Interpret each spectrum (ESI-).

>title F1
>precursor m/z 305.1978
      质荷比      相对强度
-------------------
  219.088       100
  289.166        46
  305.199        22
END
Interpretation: Ion formula probably C15H29O6-. A better scan would help confirm this. Confidence 0.79. It comes off at 483 s.
Annotated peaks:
m/z 219.088 C9H15O6- (C6H14 lost)
m/z 289.166 C14H25O6- (CH4 lost)
m/z 305.199 C15H29O6- (precursor)

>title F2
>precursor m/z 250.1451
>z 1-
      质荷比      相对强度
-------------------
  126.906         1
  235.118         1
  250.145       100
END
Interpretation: Composition C14H20NO3-; not identified further. A better scan would help confirm this. It comes off at 486 s.

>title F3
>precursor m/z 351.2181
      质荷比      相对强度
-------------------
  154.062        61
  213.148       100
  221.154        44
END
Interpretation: Composition C20H31O5-; not identified further. A better scan would help confirm this. It comes off at 472 s.

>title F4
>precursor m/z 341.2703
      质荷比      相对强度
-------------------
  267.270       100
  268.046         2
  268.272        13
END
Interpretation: Composition C20H37O4-; not identified further. Confidence 0.97. It comes off at 492 s.
Annotated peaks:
m/z 267.270 C18H35O- (C2H2O3 lost)

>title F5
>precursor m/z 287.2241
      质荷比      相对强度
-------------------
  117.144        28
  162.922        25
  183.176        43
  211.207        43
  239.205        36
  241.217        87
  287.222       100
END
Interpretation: Ion formula probably C16H31O4-. Likely class: Fatty Acyls. Confidence 0.80. It comes off at 410 s.
Annotated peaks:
m/z 183.176 C12H23O- (C4H8O3 lost)
m/z 211.207 C14H27O- (C2H4O3 lost)
m/z 241.217 C15H29O2- (CH2O2 lost)
m/z 287.222 C16H31O4- (precursor)

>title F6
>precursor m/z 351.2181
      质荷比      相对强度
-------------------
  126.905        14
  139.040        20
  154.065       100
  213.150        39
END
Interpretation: Composition C20H31O5-; not identified further. A better scan would help confirm this. Confidence 0.95. It comes off at 469 s.
Ranked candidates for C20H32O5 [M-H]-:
Levuglandin D2, CCCCCC(O)C=CC(C(C)=O)C(C=O)CC=CCCCC(=O)O, p=22%
none of these, p=78%
Annotated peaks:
m/z 139.040 C7H7O3-
m/z 154.065 C8H10O3-•
m/z 213.150 C12H21O3- (C8H10O2 lost)

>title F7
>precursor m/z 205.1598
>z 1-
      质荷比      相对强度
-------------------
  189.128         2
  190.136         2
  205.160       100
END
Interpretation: Tentatively 2,4-di-tert-Butylphenol, CC(C)(C)c1ccc(O)c(C(C)(C)C)c1 (C14H22O, [M-H]-). Confidence 0.54. It comes off at 495 s.
Ranked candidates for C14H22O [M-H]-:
2,4-di-tert-Butylphenol, CC(C)(C)c1ccc(O)c(C(C)(C)C)c1, p=54%
2,6-Di-tert-butylphenol, CC(C)(C)c1cccc(C(C)(C)C)c1O, p=9%
2,5-Di-tert-butylphenol, CC(C)(C)c1ccc(C(C)(C)C)c(O)c1, p=6%
none of these, p=31%
Annotated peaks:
m/z 189.128 C13H17O- (CH4 lost)
m/z 190.136 C13H18O-•
m/z 205.160 C14H21O- (precursor)

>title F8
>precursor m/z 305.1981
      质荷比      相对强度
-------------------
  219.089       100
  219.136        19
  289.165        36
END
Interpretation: Ion formula probably C15H29O6-. A better scan would help confirm this. It comes off at 485 s.

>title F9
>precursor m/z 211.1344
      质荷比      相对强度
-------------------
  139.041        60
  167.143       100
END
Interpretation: Composition C12H19O3-; not identified further. A better scan would help confirm this. It comes off at 406 s.

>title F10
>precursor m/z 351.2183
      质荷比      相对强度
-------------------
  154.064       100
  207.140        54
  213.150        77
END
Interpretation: Composition C20H31O5-; not identified further. Confidence 0.97. It comes off at 470 s.
Ranked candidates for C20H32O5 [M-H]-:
Levuglandin D2, CCCCCC(O)C=CC(C(C)=O)C(C=O)CC=CCCCC(=O)O, p=28%
none of these, p=72%
Annotated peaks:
m/z 154.064 C8H10O3-•
m/z 207.140 C13H19O2- (C7H12O3 lost)
m/z 213.150 C12H21O3- (C8H10O2 lost)

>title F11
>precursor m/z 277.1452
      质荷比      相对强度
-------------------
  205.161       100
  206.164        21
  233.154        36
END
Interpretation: Composition C16H21O4-; not identified further. A better scan would help confirm this. It comes off at 366 s.

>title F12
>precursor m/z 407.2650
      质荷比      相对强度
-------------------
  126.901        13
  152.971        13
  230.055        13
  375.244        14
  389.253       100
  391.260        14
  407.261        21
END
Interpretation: Ion formula probably C20H39O8-. Possibly formed in the source. Confidence 0.50. It comes off at 486 s.
Annotated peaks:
m/z 389.253 C20H37O7- (H2O lost)
m/z 407.261 C20H39O8- (precursor)

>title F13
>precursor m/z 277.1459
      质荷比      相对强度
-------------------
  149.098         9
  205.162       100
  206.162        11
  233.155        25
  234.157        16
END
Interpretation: Composition C16H21O4-; not identified further. A better scan would help confirm this. It comes off at 367 s.

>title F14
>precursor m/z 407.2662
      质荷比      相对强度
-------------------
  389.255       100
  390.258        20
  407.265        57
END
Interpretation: Ion formula probably C20H39O8-. Possibly formed in the source. Confidence 0.63. It comes off at 483 s.
Annotated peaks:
m/z 389.255 C20H37O7- (H2O lost)
m/z 407.265 C20H39O8- (precursor)

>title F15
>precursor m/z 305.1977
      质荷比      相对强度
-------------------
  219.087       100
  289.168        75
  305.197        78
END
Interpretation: Ion formula probably C15H29O6-. A better scan would help confirm this. Confidence 0.79. It comes off at 487 s.
Annotated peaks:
m/z 219.087 C9H15O6- (C6H14 lost)
m/z 305.197 C15H29O6- (precursor)

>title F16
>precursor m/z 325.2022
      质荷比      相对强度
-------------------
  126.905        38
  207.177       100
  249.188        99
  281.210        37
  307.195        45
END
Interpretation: Composition C18H29O5-; not identified further. A better scan would help confirm this. It comes off at 449 s.

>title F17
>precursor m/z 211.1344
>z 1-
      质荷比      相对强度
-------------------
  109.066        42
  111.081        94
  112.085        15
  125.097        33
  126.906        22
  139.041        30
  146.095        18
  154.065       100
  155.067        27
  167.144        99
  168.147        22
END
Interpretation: C12H19O3-; most likely C12H20O3 as [M-H]-. No structure assigned. Confidence 0.96. It comes off at 410 s.
Ranked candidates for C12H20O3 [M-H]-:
2-tert-butyl-5,5-dimethyl-4-oxohex-2-enoic acid, CC(C)(C)C(=O)C=C(C(=O)O)C(C)(C)C, p=6%
3,3-bis(2-methylpropyl)oxolane-2,5-dione, CC(C)CC1(CC(C)C)CC(=O)OC1=O, p=6%
3,5-ditert-butyl-5-hydroxyfuran-2-one, CC(C)(C)C1=CC(O)(C(C)(C)C)OC1=O, p=6%
3,4-ditert-butyloxolane-2,5-dione, CC(C)(C)C1C(=O)OC(=O)C1C(C)(C)C, p=3%
none of these, p=79%
Annotated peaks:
m/z 109.066 C7H9O- (C5H10O2 lost)
m/z 111.081 C7H11O- (C5H8O2 lost)
m/z 125.097 C8H13O- (C4H6O2 lost)
m/z 167.144 C11H19O- (CO2 lost)

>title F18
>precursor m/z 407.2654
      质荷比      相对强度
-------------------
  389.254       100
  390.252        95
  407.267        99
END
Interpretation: Ion formula probably C20H39O8-. Possibly formed in the source. Confidence 0.58. It comes off at 485 s.
Annotated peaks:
m/z 389.254 C20H37O7- (H2O lost)
m/z 407.267 C20H39O8- (precursor)

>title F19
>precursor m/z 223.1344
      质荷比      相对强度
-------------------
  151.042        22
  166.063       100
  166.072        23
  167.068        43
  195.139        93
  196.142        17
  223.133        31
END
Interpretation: C13H19O3-; most likely C13H20O3 as [M-H]-. No structure assigned. A better scan would help confirm this. Confidence 0.91. It comes off at 387 s.
Annotated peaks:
m/z 166.063 C9H10O3-•
m/z 195.139 C12H19O2- (CO lost)
m/z 223.133 C13H19O3- (precursor)

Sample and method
Sample origin: Asparagopsis taxiformis
Acquired on: Bruker timsTOF
This injection: sampling year: 2022; time: Summer; material: gametophyte thalli; site: Bat galim; month: 8
Title: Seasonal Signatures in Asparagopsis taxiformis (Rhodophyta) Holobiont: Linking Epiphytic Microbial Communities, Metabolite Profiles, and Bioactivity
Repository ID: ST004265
